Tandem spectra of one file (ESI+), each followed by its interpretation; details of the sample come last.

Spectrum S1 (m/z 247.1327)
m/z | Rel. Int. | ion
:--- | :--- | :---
56.0498 | 18 | 
69.0699 | 13 | C5H9+ loss of C10H10O3
95.0491 | 15 | C6H7O+ loss of C9H12O2
95.0855 | 14 | C7H11+ loss of C8H8O3
109.1012 | 29 | C8H13+ loss of C7H6O3
119.0853 | 23 | C9H11+ loss of C6H8O3
123.0802 | 16 | C8H11O+ loss of C7H8O2
124.0868 | 81 | 
137.0961 | 16 | C9H13O+ loss of C6H6O2
145.1011 | 13 | C11H13+ loss of C4H6O3
154.1226 | 100 | 
155.1261 | 14 | 
159.0804 | 15 | C11H11O+ loss of C4H8O2
159.1166 | 15 | C12H15+ loss of C3H4O3
187.1113 | 19 | C13H15O+ loss of C2H4O2
189.0910 | 23 | C12H13O2+ loss of C3H6O
193.0860 | 19 | C11H13O3+ loss of C4H6
199.1117 | 27 | C14H15O+ loss of CH4O2
224.9268 | 13 | 
228.1594 | 22 | 
229.1259 | 15 | 
247.1325 | 52 | C15H19O3+ (precursor)
Result: The ion is C15H19O3+. Estimated probability 0.99. Retention time: 170 s.

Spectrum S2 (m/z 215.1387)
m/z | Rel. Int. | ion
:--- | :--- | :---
56.0497 | 9 | C3H6N+ loss of C7H13NO3
67.0543 | 4 | C5H7+ loss of C5H12N2O3
69.0699 | 5 | C5H9+ loss of C5H10N2O3
95.0854 | 7 | C7H11+ loss of C3H8N2O3
109.1011 | 17 | C8H13+ loss of C2H6N2O3
114.0912 | 58 | C6H12NO+ loss of C4H7NO2
131.1177 | 5 | C6H15N2O+ loss of C4H4O2
137.0960 | 19 | C9H13O+ loss of CH6N2O2
154.1224 | 100 | C9H16NO+ loss of CH3NO2
155.1259 | 5 | 
172.1330 | 46 | C9H18NO2+ loss of HNCO
Result: [M+H]+ of C10H18N2O3, probably Dethiobiotin, CC1NC(=O)NC1CCCCCC(=O)O. Estimated probability 0.76. Retention time: 168 s.
Possible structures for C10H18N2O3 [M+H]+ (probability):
  Dethiobiotin, CC1NC(=O)NC1CCCCCC(=O)O (0.76)
  other (0.24)

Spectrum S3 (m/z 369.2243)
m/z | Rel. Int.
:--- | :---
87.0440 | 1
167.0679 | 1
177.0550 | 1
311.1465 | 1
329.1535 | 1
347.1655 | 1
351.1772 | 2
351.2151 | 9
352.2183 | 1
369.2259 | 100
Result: Likely formula C18H34O6 ([M+Na]+, ion C18H34NaO6+). Retention time: 173 s.

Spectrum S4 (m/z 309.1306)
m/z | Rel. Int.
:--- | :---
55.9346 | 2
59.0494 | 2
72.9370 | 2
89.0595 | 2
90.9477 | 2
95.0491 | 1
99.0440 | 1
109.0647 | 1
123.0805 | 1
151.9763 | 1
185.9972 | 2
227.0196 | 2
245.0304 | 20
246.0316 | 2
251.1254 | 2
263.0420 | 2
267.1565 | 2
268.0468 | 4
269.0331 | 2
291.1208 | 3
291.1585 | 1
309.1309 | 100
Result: Best ion formula, uncertain: C14H22NaO6+. A better scan would help confirm this. Retention time: 172 s.

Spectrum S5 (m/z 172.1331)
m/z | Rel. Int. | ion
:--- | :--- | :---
56.0497 | 23 | C3H6N+ loss of C6H12O2
67.0543 | 13 | C5H7+ loss of C4H11NO2
69.0699 | 12 | C5H9+ loss of C4H9NO2
72.0444 | 8 | C3H6NO+ loss of C6H12O
89.0708 | 12 | 
93.0698 | 4 | C7H9+ loss of C2H9NO2
95.0854 | 7 | C7H11+ loss of C2H7NO2
109.1011 | 41 | C8H13+ loss of CH5NO2
111.1167 | 4 | C8H15+ loss of CH3NO2
119.0854 | 8 | C9H11+ loss of 2 H2O + NH3
122.0191 | 17 | 
125.9608 | 4 | 
130.9663 | 7 | 
131.0490 | 9 | 
132.0034 | 6 | 
136.1121 | 5 | C9H14N+ loss of 2 H2O
137.0960 | 10 | C9H13O+ loss of H2O + NH3
148.9768 | 20 | 
150.0140 | 45 | 
154.1225 | 100 | C9H16NO+ loss of H2O
155.1260 | 7 | 
172.1330 | 45 | C9H18NO2+ (precursor)
Result: Likely formula C9H17NO2 ([M+H]+, ion C9H18NO2+). Estimated probability 0.79. Retention time: 170 s.

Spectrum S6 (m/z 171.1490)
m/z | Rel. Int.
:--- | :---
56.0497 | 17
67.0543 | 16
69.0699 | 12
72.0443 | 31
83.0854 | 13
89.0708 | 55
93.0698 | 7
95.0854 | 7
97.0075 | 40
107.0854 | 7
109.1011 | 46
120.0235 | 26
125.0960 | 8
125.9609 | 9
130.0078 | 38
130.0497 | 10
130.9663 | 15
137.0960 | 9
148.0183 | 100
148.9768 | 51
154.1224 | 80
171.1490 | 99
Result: The ion is C9H19N2O+. A better scan would help confirm this. Retention time: 168 s.

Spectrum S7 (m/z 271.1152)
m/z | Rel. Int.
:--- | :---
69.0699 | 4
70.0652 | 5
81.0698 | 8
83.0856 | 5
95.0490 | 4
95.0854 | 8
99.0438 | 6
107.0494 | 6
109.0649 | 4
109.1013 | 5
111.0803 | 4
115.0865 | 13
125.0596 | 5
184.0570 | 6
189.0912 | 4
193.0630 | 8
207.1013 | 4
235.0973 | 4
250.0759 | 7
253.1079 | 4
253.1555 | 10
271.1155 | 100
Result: Small ions: 115.0865 C5H11N2O+, 111.0803 C7H11O+, 109.1013 C8H13+, 109.0649 C7H9O+, 107.0494 C7H7O+, 99.0438 C5H7O2+, 95.0854 C7H11+, 95.0490 C6H7O+, 83.0856 C6H11+, 81.0698 C6H9+, 70.0652 C4H8N+, 69.0699 C5H9+. Possible markers: 70.0652 (proline immonium). Retention time: 165 s.

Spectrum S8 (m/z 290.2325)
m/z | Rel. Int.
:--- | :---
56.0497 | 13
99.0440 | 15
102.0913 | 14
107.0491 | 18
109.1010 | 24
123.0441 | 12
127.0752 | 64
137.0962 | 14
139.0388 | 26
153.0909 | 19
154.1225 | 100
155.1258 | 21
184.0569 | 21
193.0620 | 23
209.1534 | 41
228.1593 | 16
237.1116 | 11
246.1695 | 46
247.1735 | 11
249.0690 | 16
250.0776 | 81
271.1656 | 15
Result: Small ions: 102.0913 C5H12NO+, 56.0497 C3H6N+. Retention time: 171 s.

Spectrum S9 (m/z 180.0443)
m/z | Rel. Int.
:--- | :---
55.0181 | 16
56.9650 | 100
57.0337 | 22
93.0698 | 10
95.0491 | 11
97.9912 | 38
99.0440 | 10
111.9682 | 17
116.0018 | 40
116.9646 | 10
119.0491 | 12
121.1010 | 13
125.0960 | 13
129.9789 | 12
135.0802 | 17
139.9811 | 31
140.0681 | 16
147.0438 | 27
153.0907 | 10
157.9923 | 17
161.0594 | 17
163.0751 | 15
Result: Small ions: 57.0337 C3H5O+, 55.0181 C3H3O+. Retention time: 165 s.

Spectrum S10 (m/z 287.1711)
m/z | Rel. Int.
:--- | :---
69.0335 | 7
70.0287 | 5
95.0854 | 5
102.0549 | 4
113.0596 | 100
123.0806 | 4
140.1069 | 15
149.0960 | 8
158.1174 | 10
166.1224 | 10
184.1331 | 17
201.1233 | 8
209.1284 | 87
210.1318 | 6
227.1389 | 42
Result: Small ions: 166.1224 C10H16NO+, 158.1174 C8H16NO2+, 149.0960 C10H13O+, 140.1069 C8H14NO+, 113.0596 C6H9O2+, 70.0287 C3H4NO+, 69.0335 C4H5O+. Candidate ion formulas, none certain: C12H23N4O4+ 0.42. Retention time: 167 s.

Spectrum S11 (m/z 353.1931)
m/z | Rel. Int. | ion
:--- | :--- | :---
69.0337 | 1 | C4H5O+
85.0648 | 1 | C5H9O+
87.0439 | 1 | C4H7O2+
89.0598 | 2 | C4H9O2+
93.0699 | 1 | C7H9+
107.0854 | 1 | C8H11+
109.0650 | 1 | C7H9O+
114.0911 | 6 | 
123.0437 | 2 | C7H7O2+
123.0805 | 2 | C8H11O+
153.0905 | 1 | C9H13O2+
163.1118 | 1 | C11H15O+ loss of C6H15NaO5
167.0686 | 1 | C7H12NaO3+ loss of C10H18O3
185.1156 | 1 | C8H18NaO3+ loss of C9H12O3
209.1171 | 1 | C12H17O3+ loss of C5H13NaO3
250.0754 | 1 | 
265.1403 | 2 | C13H22NaO4+ loss of C4H8O2
293.1353 | 4 | C14H22NaO5+ loss of C3H8O
335.1467 | 5 | 
335.1837 | 3 | C17H28NaO5+ loss of H2O
336.1833 | 1 | 
353.1936 | 100 | C17H30NaO6+ (precursor)
Result: Best ion formula, uncertain: C17H30NaO6+. A better scan would help confirm this. Estimated probability 0.81. Retention time: 171 s.

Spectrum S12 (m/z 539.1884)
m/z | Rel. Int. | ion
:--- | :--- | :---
175.0363 | 22 | C8H8NaO3+
176.0393 | 1 | 
181.0492 | 2 | C9H9O4+
479.2456 | 10 | 
491.1674 | 1 | C26H28NaO8+ loss of CH4O2
539.1880 | 100 | C27H32NaO10+ (precursor)
Result: Likely formula C27H32O10 ([M+Na]+, ion C27H32NaO10+). Estimated probability 0.74. Retention time: 173 s.
Possible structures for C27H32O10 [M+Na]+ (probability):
  COc1cc(C(O)C(CO)Oc2ccc(C(O)C(CO)c3ccc(O)c(OC)c3)cc2OC)ccc1O (0.24)
  other (0.76)

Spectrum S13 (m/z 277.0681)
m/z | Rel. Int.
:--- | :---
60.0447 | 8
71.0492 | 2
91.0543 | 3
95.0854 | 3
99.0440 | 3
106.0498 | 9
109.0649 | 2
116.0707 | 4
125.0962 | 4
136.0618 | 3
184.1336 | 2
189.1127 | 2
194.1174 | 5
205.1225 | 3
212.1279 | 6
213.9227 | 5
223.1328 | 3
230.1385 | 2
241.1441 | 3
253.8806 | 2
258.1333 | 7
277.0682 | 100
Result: The ion is C12H14NaO6+. Another ion of the same compound would help confirm this. Retention time: 164 s.

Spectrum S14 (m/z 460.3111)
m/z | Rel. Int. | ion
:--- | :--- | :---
87.0440 | 6 | C4H7O2+
89.0596 | 100 | C4H9O2+
133.0858 | 82 | C6H13O3+
177.1120 | 30 | C8H17O4+
221.1383 | 6 | C10H21O5+
231.0537 | 11 | 
249.0646 | 5 | 
287.0799 | 26 | 
305.0903 | 18 | 
415.2531 | 48 | C18H39O10+ loss of C2H7N
416.2562 | 5 | 
460.3109 | 23 | C20H46NO10+ (precursor)
Result: Tentatively PEG-10EO, CCOCCOCCOCCOCCOCCOCCOCCOCCOCCO (C20H42O10, [M+NH4]+). Estimated probability 0.54. Retention time: 174 s.
Possible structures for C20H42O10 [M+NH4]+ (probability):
  PEG-10EO, CCOCCOCCOCCOCCOCCOCCOCCOCCOCCO (0.54)
  other (0.46)

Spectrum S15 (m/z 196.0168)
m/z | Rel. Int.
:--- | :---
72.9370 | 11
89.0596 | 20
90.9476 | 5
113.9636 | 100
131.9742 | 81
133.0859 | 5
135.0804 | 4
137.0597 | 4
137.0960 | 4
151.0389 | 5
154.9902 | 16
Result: Likely iron adduct ion: FeC6H10N3O+. Estimated probability 0.73. Retention time: 167 s.

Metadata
Mass spectrometer: Q Exactive
Study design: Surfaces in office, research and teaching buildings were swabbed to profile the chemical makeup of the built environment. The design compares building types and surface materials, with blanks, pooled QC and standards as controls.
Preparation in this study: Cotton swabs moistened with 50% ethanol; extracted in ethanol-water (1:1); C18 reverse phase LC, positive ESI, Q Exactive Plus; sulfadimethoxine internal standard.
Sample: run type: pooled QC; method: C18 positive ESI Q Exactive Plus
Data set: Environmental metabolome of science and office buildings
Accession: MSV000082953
